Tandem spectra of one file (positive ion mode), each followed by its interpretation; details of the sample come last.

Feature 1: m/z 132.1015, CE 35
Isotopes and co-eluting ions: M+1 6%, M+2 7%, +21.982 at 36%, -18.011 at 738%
53.988 (199), 72.905 (212), 86.097 (999, C5H12N+ (loss of CH2O2)), 104.136 (232)
Call: C6H14NO2+; most likely C6H13NO2 as [M+H]+. No structure assigned. Class: Carboxylic acids and derivatives. Confidence 0.77. Eluted at 1404 s.
Possible structures for C6H13NO2 [M+H]+ (probability): 27% Isoleucine, CCC(C)C(N)C(=O)O; 5% Leucine, CC(C)CC(N)C(=O)O; 68% none of these

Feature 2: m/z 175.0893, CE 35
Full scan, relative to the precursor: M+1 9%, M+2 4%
86.006 (52, C3H4NS+ (loss of C4H11NO)), 88.022 (839, C3H6NS+ (loss of C4H9NO)), 130.032 (999, C5H8NOS+ (loss of C2H7N)), 175.090 (67, C7H15N2OS+ precursor)
Call: Tentatively N,N-dimethylmorpholine-4-carbothioamide, CN(C)C(=S)N1CCOCC1 (C7H14N2OS, [M+H]+). Confidence 0.59. Eluted at 1405 s.
Possible structures for C7H14N2OS [M+H]+ (probability): 59% N,N-dimethylmorpholine-4-carbothioamide, CN(C)C(=S)N1CCOCC1; 41% none of these

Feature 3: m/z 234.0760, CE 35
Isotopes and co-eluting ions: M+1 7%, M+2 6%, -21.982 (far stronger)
99.990 (42), 111.044 (75, C6H7O2+ (loss of CH10NNaO2S)), 112.074 (147, C4H11NNaO+ (loss of C3H6O3S)), 127.015 (41), 144.993 (999, C3H6NaO3S+ (loss of C4H11NO)), 155.070 (115), 172.853 (47), 173.080 (218), 217.107 (164), 219.199 (45), 234.077 (192, C7H17NNaO4S+ precursor)
Call: Tentatively C[N+](C)(CCO)CCCS(=O)(=O)[O-] (C7H17NO4S, [M+Na]+). Class: Organic sulfonic acids and derivatives. Confidence 0.59. Eluted at 1408 s.
Possible structures for C7H17NO4S [M+Na]+ (probability): 59% C[N+](C)(CCO)CCCS(=O)(=O)[O-]; 41% none of these

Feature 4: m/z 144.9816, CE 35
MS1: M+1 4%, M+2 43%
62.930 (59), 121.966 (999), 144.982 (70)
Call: Likely inorganic or metal-containing ion. Confidence 0.65. Eluted at 1411 s.

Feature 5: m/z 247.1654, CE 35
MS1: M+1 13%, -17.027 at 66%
124.087 (999, C6H10N3+ (loss of C6H9N3)), 148.087 (69, C8H10N3+ (loss of C4H9N3)), 165.114 (53, C8H13N4+ (loss of C4H6N2))
Call: Ion formula probably C12H19N6+. This scan alone may not settle the call. Confidence 0.73. Eluted at 1412 s.

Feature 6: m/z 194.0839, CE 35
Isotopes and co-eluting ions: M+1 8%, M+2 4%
71.073 (54), 72.081 (595, C4H10N+ (loss of C3H6O3S)), 74.979 (27), 87.044 (57, C4H7O2+ (loss of C3H9NOS)), 123.011 (356, C3H7O3S+ (loss of C4H9N)), 135.044 (46), 141.021 (49), 147.080 (472), 147.152 (32), 194.084 (999, C7H16NO3S+ precursor)
Call: C7H16NO3S+; most likely C7H17NO4S as [M+H-H2O]+. No structure assigned. This scan alone may not settle the call. Confidence 0.71. Eluted at 1415 s.
Possible structures for C7H17NO4S [M+H-H2O]+ (probability): 32% 3-[2-hydroxypropyl(methyl)amino]propane-1-sulfonic acid, CC(O)CN(C)CCCS(=O)(=O)O; 68% none of these

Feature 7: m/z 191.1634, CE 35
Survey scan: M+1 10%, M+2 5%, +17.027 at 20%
59.050 (999, C3H7O+ (loss of C7H16O2)), 73.066 (135, C4H9O+ (loss of C6H14O2)), 75.026 (111), 81.085 (134), 90.060 (123), 108.905 (321), 116.071 (141)
Call: Ion formula probably C10H23O3+. Confidence 0.86. Eluted at 1415 s.

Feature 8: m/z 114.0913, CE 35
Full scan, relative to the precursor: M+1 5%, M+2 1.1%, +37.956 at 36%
54.066 (296), 61.941 (307), 70.066 (999, C4H8N+ (loss of C2H4O)), 88.076 (846, C4H10NO+ (loss of C2H2))
Call: Ion formula probably C6H12NO+. Confidence 0.86. Eluted at 1418 s.

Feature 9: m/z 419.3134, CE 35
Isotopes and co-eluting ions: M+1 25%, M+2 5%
57.071 (235, C4H9+), 71.086 (575, C5H11+), 85.102 (435, C6H13+), 95.896 (45), 98.036 (43), 149.023 (999, C8H5O3+), 177.821 (41), 339.373 (44), 358.442 (51)
Call: C26H43O4+; most likely C26H42O4 as [M+H]+. No structure assigned. Class: Benzene and substituted derivatives. Confidence 0.97. Eluted at 1419 s.
Possible structures for C26H42O4 [M+H]+ (probability): 30% Diisononyl phthalate, CC(C)CCCCCCOC(=O)c1ccccc1C(=O)OCCCCCCC(C)C; 5% Bis(3,5,5-trimethylhexyl) phthalate, CC(CCOC(=O)c1ccccc1C(=O)OCCC(C)CC(C)(C)C)CC(C)(C)C; 3% bis(2,4-dimethylheptyl) benzene-1,2-dicarboxylate, CCCC(C)CC(C)COC(=O)c1ccccc1C(=O)OCC(C)CC(C)CCC; 62% none of these

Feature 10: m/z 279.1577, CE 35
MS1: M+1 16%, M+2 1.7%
149.023 (999, C8H5O3+ (loss of C8H18O)), 195.081 (53, C14H11O+ (loss of C2H12O3)), 223.074 (58)
Call: C16H23O4+; most likely C16H22O4 as [M+H]+. No structure assigned. Class: Benzene and substituted derivatives. Confidence 0.70. Eluted at 1419 s.
Possible structures for C16H22O4 [M+H]+ (probability): 29% Diisobutyl phthalate, CC(C)COC(=O)c1ccccc1C(=O)OCC(C)C; 7% Dibutyl phthalate, CCCCOC(=O)c1ccccc1C(=O)OCCCC; 64% none of these

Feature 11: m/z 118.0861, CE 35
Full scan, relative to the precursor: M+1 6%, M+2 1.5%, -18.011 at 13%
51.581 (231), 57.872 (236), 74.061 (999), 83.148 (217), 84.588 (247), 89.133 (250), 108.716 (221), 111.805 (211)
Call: Ion formula C5H12NO2+; adduct and structure open. This scan alone may not settle the call. Much of the strong signal is not assigned to this ion. Eluted at 1422 s.

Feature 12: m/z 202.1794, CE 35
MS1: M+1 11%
54.062 (14), 62.060 (61, C2H8NO+ (loss of C9H16O)), 102.092 (320, C5H12NO+ (loss of C6H12O)), 123.117 (22, C9H15+ (loss of C2H9NO2)), 184.095 (19), 202.180 (999, C11H24NO2+ precursor)
Call: [M+H]+ of C11H23NO2, probably 4-Hydroxy-1-(2-hydroxyethyl)-2,2,6,6-tetramethylpiperidine, CC1(C)CC(O)CC(C)(C)N1CCO. Confidence 0.77. Eluted at 1422 s.
Possible structures for C11H23NO2 [M+H]+ (probability): 77% 4-Hydroxy-1-(2-hydroxyethyl)-2,2,6,6-tetramethylpiperidine, CC1(C)CC(O)CC(C)(C)N1CCO; 4% 1-(2-hydroxyethyl)-2,2,5,6-tetramethylpiperidin-4-ol, CC1C(O)CC(C)(C)N(CCO)C1C; 4% 1-(2-hydroxyethyl)-2,2,5,5-tetramethylpiperidin-4-ol, CC1(C)CN(CCO)C(C)(C)CC1O; 15% none of these

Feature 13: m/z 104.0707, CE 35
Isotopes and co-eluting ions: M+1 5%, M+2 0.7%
57.034 (162, C3H5O+ (loss of CH5NO)), 58.066 (76, C3H8N+ (loss of CH2O2)), 65.902 (74), 86.060 (999, C4H8NO+ (loss of H2O)), 104.071 (687, C4H10NO2+ precursor)
Call: Tentatively 3-aminoisobutanoic acid, CC(CN)C(=O)O (C4H9NO2, [M+H]+). Confidence 0.62. Eluted at 1425 s.
Possible structures for C4H9NO2 [M+H]+ (probability): 62% 3-aminoisobutanoic acid, CC(CN)C(=O)O; 38% none of these

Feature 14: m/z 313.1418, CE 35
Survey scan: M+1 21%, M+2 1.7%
91.055 (999, C7H7+), 149.023 (415, C8H5O3+ (loss of C11H16O)), 193.133 (64)
Call: Likely Benzyl butyl phthalate, CCCCOC(=O)c1ccccc1C(=O)OCc1ccccc1 or a close isomer (C19H20O4, [M+H]+). Confidence 0.86. Eluted at 1426 s.
Possible structures for C19H20O4 [M+H]+ (probability): 86% Benzyl butyl phthalate, CCCCOC(=O)c1ccccc1C(=O)OCc1ccccc1; 14% none of these

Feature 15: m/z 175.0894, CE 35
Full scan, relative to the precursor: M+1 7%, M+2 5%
86.006 (63, C3H4NS+ (loss of C4H11NO)), 88.022 (901, C3H6NS+ (loss of C4H9NO)), 130.032 (999, C5H8NOS+ (loss of C2H7N)), 172.960 (41), 175.090 (74, C7H15N2OS+ precursor)
Call: Tentatively N,N-dimethylmorpholine-4-carbothioamide, CN(C)C(=S)N1CCOCC1 (C7H14N2OS, [M+H]+). Confidence 0.58. Eluted at 1429 s.
Possible structures for C7H14N2OS [M+H]+ (probability): 58% N,N-dimethylmorpholine-4-carbothioamide, CN(C)C(=S)N1CCOCC1; 42% none of these

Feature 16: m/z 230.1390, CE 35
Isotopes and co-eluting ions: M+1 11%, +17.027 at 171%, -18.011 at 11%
120.992 (29), 124.087 (73, C6H10N3+ (loss of C6H6N2)), 148.087 (67, C8H10N3+ (loss of C4H6N2)), 153.134 (26), 166.907 (24), 168.210 (25), 212.040 (29), 230.139 (999, C12H16N5+ precursor)
Call: Ion formula probably C12H16N5+. This scan alone may not settle the call. Confidence 0.89. Eluted at 1429 s.

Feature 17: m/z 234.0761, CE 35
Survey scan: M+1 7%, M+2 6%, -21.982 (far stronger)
109.891 (48), 112.074 (178, C4H11NNaO+ (loss of C3H6O3S)), 144.993 (999, C3H6NaO3S+ (loss of C4H11NO)), 155.070 (133), 173.081 (228), 182.888 (46), 217.107 (177), 234.075 (345, C7H17NNaO4S+ precursor)
Call: Tentatively C[N+](C)(CCO)CCCS(=O)(=O)[O-] (C7H17NO4S, [M+Na]+). Confidence 0.59. Eluted at 1433 s.
Possible structures for C7H17NO4S [M+Na]+ (probability): 59% C[N+](C)(CCO)CCCS(=O)(=O)[O-]; 41% none of these

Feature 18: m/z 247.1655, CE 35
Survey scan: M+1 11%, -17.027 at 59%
124.087 (999, C6H10N3+ (loss of C6H9N3)), 148.087 (61, C8H10N3+ (loss of C4H9N3))
Call: Ion formula probably C12H19N6+. Confidence 0.74. Eluted at 1436 s.

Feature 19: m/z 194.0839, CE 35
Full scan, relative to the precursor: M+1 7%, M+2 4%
71.074 (47), 72.081 (607, C4H10N+ (loss of C3H6O3S)), 87.044 (72, C4H7O2+ (loss of C3H9NOS)), 99.931 (32), 123.011 (317, C3H7O3S+ (loss of C4H9N)), 141.022 (44), 147.080 (525), 148.113 (60), 165.102 (49), 194.084 (999, C7H16NO3S+ precursor)
Call: C7H16NO3S+; most likely C7H17NO4S as [M+H-H2O]+. No structure assigned. This scan alone may not settle the call. Confidence 0.71. Eluted at 1440 s.
Possible structures for C7H17NO4S [M+H-H2O]+ (probability): 32% 3-[2-hydroxypropyl(methyl)amino]propane-1-sulfonic acid, CC(O)CN(C)CCCS(=O)(=O)O; 68% none of these

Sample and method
Organism: Mus musculus
MS platform: Thermo Q Exactive Orbitrap
Material: maternal serum
Health: diabetic pregnancy (hyperglycemic)
Time: embryonic day 15
Treatment: 13C-glucose infusion of dam for 3 hours
Genotype: Akita diabetic dam
Data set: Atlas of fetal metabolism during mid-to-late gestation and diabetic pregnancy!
